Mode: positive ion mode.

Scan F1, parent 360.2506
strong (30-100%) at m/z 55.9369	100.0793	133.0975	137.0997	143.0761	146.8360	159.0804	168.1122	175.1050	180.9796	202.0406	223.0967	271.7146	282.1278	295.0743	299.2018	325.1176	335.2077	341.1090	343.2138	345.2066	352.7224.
Best ion formula, uncertain: C20H35NNaO3+. This ion alone may not settle the call. It comes off at 259 s.

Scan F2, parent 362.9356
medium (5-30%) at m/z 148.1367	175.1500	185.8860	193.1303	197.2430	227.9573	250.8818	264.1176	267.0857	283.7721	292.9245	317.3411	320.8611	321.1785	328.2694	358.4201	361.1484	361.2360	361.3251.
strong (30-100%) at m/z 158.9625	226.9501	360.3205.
Likely inorganic or metal-containing ion. A better scan would help confirm this. (p = 0.68). It comes off at 628 s.

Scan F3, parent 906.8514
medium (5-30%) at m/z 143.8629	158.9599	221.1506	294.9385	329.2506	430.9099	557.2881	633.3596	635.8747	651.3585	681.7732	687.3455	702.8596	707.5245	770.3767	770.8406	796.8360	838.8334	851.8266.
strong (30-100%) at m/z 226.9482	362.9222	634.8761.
Best ion formula, uncertain: C57H112NO6+. Some main peaks are unassigned, so the spectrum may be mixed. It comes off at 654 s.

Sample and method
Organism or sample type: Cyanobacteria
Mass spectrometer: maXis
Preparation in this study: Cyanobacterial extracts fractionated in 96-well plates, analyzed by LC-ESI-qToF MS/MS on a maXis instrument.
Method: LC-ESI-qToF MS/MS, maXis
Data set: Cyanobacteria
